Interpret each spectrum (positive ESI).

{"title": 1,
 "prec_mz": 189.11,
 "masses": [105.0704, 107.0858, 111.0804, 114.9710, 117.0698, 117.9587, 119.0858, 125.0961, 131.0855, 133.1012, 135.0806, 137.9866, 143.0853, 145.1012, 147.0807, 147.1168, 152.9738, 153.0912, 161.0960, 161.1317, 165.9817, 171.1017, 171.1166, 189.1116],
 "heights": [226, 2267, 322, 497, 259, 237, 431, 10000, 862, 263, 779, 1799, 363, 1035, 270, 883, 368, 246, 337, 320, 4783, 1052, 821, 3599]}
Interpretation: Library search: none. Formula: undetermined. Retention 120 s.

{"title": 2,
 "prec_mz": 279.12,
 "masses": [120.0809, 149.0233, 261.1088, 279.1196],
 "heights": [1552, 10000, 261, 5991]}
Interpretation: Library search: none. Formula: undetermined. Fragments with one fitting formula: 120.0809 C8H10N+. Often a marker: 120.0809 (phenylalanine immonium); isomers are possible. Retention 114 s.

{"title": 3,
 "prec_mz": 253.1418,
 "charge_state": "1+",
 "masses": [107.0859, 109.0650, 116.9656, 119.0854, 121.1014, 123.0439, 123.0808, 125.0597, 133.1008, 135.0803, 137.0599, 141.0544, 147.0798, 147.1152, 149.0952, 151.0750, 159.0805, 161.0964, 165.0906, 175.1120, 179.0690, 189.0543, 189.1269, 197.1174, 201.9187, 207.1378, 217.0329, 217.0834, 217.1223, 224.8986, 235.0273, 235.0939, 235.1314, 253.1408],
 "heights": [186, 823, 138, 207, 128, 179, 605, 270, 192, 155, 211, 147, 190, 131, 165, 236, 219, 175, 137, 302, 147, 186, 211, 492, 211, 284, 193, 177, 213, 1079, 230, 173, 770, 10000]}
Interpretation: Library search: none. Formula: undetermined. Fragments with one fitting formula: 133.1008 C10H13+, 125.0597 C7H9O2+, 121.1014 C9H13+, 119.0854 C9H11+, 109.0650 C7H9O+. Retention 115 s.

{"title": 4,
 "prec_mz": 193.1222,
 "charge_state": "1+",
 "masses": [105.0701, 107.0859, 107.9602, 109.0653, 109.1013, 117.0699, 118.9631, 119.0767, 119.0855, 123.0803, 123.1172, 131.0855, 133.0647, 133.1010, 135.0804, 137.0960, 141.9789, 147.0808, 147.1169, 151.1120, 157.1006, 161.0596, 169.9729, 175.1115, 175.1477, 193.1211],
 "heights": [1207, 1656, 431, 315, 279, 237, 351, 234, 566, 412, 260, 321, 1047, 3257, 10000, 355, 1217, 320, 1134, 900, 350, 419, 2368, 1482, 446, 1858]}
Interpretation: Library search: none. Formula: undetermined. Fragments with one fitting formula: 151.1120 C10H15O+, 147.1169 C11H15+, 135.0804 C9H11O+, 133.1010 C10H13+, 119.0855 C9H11+, 107.0859 C8H11+, 105.0701 C8H9+. Retention 76 s.

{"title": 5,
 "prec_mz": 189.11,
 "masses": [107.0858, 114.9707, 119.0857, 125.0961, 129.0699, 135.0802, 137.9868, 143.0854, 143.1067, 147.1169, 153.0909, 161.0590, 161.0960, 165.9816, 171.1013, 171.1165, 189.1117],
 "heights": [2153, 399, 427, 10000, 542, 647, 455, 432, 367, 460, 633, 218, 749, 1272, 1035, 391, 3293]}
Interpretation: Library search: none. Formula: undetermined. Retention 145 s.

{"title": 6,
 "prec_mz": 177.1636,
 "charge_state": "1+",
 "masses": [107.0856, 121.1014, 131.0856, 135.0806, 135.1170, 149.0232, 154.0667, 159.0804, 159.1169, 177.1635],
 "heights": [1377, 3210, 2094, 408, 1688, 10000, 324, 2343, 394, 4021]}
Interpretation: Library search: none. Formula: undetermined. Fragments with one fitting formula: 135.1170 C10H15+, 121.1014 C9H13+, 107.0856 C8H11+. Retention 2 s.

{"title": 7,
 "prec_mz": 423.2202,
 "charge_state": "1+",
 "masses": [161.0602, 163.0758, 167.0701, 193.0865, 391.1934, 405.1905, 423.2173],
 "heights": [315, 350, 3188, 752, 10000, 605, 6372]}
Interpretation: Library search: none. Formula: undetermined. Retention 133 s.

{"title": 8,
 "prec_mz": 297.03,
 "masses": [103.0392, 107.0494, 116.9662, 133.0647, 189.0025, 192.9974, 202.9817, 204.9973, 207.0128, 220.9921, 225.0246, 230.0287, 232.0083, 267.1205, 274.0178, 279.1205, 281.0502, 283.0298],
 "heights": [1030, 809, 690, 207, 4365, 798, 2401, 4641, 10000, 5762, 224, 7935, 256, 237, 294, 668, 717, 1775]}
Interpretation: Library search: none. Formula: undetermined. Retention 50 s.

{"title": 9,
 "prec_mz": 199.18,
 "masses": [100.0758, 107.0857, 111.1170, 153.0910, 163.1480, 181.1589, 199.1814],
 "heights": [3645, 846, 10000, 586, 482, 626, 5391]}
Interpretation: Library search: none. Formula: undetermined. Fragments with one fitting formula: 111.1170 C8H15+, 100.0758 C5H10NO+. Retention 6 s.

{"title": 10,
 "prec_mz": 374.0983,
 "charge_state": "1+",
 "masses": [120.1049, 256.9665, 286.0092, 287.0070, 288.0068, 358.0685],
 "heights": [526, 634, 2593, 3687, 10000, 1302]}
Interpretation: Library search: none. Formula: undetermined. Retention 2 s.

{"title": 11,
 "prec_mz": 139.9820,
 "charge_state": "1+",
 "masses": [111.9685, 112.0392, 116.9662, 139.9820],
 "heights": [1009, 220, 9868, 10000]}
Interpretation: Likely inorganic or metal-containing ion. Retention 34 s.

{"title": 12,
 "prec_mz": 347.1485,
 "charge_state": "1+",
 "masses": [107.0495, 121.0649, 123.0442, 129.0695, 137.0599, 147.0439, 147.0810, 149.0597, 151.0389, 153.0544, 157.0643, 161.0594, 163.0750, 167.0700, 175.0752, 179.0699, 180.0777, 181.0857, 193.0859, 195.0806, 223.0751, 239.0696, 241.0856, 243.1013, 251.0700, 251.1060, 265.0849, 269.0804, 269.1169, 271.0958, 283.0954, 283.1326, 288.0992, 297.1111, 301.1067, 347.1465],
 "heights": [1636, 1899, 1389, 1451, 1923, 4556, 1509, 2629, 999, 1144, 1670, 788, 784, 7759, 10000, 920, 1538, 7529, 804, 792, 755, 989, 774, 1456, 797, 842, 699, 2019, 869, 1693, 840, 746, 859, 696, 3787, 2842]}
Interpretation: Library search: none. Formula: undetermined. Fragments with one fitting formula: 129.0695 C10H9+, 123.0442 C7H7O2+, 121.0649 C8H9O+, 107.0495 C7H7O+. Retention 142 s.

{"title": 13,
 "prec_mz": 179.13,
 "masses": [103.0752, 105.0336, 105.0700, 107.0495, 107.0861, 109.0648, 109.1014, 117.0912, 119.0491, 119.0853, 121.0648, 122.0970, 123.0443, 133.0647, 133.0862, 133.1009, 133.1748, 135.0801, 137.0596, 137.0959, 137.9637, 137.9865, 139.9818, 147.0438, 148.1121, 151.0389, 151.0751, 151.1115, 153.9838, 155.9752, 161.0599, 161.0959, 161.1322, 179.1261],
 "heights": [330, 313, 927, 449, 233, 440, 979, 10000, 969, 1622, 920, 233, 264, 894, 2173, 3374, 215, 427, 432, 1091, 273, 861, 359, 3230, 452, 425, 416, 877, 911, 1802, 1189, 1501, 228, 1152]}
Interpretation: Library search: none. Formula: undetermined. Fragments with one fitting formula: 133.1009 C10H13+, 133.0862 C6H13O3+, 121.0648 C8H9O+, 119.0853 C9H11+, 109.1014 C8H13+, 105.0700 C8H9+. Often a marker: 133.0862 (polyethylene glycol unit); isomers are possible. Retention 43 s.

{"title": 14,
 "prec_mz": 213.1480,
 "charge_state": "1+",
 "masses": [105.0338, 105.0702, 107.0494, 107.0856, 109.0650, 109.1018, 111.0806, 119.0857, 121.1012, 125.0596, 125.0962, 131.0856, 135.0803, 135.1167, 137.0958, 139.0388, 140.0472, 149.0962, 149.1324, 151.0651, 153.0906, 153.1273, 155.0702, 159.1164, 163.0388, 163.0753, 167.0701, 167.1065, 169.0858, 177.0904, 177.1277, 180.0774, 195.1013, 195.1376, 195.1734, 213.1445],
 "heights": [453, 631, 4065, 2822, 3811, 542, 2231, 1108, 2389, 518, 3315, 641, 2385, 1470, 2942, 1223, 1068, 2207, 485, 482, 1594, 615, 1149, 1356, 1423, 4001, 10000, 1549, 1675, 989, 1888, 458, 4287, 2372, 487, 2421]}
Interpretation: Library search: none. Formula: undetermined. Fragments with one fitting formula: 155.0702 C8H11O3+, 153.1273 C10H17O+, 135.1167 C10H15+, 125.0962 C8H13O+, 121.1012 C9H13+, 111.0806 C7H11O+, 109.1018 C8H13+, 109.0650 C7H9O+, 107.0856 C8H11+. Retention 137 s.

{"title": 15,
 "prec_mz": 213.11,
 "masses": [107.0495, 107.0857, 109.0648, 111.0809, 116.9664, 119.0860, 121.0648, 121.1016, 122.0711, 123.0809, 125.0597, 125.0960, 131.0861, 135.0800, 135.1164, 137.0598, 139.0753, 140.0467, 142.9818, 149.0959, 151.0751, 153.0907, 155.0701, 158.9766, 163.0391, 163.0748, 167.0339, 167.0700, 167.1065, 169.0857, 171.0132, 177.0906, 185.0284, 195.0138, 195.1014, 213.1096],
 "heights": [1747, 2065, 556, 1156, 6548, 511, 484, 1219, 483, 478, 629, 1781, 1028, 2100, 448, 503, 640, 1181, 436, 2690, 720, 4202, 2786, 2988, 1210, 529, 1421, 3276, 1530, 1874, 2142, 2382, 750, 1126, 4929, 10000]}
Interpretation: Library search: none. Formula: undetermined. Fragments with one fitting formula: 135.1164 C10H15+, 122.0711 C6H8N3+. Retention 41 s.

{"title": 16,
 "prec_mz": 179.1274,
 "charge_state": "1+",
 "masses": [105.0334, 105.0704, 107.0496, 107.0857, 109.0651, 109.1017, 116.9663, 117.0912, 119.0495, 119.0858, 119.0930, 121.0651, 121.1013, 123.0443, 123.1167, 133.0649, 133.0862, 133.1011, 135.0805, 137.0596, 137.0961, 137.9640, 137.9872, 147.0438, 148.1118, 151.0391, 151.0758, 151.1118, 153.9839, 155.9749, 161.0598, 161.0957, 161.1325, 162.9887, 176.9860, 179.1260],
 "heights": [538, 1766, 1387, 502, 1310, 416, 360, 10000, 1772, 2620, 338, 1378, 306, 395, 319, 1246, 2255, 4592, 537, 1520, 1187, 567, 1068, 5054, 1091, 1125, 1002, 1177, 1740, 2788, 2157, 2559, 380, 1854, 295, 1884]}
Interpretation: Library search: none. Formula: undetermined. Fragments with one fitting formula: 133.0862 C6H13O3+, 117.0912 C6H13O2+. Often a marker: 133.0862 (polyethylene glycol unit); isomers are possible. Retention 48 s.

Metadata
Organisms in the study include: Homo sapiens, Felis catus
Mass spectrometer: qExactive
Method: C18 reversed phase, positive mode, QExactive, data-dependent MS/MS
Extract: 70% methanol swab extract
Title: Fermentation Festival Samples GNPS
